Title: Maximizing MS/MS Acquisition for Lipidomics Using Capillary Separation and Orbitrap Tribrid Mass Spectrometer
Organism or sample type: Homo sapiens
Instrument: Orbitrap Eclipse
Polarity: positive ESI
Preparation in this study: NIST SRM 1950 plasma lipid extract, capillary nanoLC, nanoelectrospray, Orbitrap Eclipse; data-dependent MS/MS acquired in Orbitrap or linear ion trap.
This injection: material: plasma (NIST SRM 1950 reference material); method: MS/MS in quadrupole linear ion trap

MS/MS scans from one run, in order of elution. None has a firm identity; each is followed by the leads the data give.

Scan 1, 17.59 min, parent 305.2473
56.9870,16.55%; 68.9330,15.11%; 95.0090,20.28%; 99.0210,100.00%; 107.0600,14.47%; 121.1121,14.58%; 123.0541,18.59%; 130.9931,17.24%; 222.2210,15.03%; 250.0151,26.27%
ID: Best ion formula, uncertain: C20H33O2+. Much of the strong signal is not assigned to this ion.

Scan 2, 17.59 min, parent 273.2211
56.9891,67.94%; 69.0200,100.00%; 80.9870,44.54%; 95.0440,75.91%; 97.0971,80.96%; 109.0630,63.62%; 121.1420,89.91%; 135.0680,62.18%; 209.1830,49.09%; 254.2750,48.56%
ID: No annotation.

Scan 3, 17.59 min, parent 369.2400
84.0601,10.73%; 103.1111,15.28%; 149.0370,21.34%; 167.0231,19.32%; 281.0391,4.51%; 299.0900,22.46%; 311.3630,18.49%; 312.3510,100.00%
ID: Best ion formula, uncertain: C19H38KO4+. Another ion of the same compound would help confirm this. Much of the strong signal is not assigned to this ion.

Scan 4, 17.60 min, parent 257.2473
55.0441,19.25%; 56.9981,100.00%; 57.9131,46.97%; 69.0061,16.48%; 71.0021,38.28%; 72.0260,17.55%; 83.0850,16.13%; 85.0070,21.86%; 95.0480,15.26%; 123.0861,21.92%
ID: Best ion formula, uncertain: C16H33O2+. Much of the strong signal is not assigned to this ion.

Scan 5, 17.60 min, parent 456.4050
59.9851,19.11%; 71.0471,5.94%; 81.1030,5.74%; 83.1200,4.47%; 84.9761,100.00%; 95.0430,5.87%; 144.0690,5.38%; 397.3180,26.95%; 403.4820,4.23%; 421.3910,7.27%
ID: Best ion formula, uncertain: C27H54NO4+.

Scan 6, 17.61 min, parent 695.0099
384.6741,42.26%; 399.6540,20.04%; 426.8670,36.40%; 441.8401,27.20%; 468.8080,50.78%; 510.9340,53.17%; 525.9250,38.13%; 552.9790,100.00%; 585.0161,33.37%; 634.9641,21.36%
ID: Likely inorganic or metal-containing ion. (p = 0.65)

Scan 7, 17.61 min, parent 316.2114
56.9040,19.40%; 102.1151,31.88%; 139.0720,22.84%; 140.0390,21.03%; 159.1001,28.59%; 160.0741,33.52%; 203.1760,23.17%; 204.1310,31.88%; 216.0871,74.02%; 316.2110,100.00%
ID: Best ion formula, uncertain: C16H30NO5+. A better scan would help confirm this.

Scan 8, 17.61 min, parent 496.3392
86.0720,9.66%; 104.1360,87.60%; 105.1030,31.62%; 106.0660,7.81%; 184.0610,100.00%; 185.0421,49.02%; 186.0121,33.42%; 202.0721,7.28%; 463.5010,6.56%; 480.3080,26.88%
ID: Best ion formula, uncertain: C24H51NO7P+. A better scan would help confirm this. Much of the strong signal is not assigned to this ion.

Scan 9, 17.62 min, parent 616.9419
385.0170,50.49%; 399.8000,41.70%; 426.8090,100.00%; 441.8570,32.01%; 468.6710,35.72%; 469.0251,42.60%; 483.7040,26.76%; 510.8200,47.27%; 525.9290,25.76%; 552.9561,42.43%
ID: Likely inorganic or metal-containing ion. (p = 0.65)

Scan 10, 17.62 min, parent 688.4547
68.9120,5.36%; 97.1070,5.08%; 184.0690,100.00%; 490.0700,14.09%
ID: Best ion formula, uncertain: C36H67NO9P+.

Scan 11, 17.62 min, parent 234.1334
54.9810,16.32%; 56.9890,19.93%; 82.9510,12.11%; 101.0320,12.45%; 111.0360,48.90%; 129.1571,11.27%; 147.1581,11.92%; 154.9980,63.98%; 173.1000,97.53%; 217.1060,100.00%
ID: Losses from the precursor: NH3 to 217.1060.

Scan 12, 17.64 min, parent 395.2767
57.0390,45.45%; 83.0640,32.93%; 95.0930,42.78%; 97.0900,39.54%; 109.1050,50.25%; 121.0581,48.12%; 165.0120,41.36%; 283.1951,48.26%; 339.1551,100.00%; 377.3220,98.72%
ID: Not annotated.

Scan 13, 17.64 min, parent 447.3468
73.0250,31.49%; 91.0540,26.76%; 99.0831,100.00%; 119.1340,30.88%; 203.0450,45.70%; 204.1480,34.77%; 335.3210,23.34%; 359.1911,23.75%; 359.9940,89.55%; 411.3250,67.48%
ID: Best ion formula, uncertain: C28H47O4+. Much of the strong signal is not assigned to this ion.

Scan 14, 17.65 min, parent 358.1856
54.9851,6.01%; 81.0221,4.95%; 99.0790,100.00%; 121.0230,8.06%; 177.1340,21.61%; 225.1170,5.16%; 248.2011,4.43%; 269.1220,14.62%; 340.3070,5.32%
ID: Best ion formula, uncertain: C17H28NO7+. A better scan would help confirm this.

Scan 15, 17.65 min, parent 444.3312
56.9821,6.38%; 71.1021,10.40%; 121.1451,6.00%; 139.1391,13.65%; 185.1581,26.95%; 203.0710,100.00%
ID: Best ion formula, uncertain: C24H46NO6+. A better scan would help confirm this.
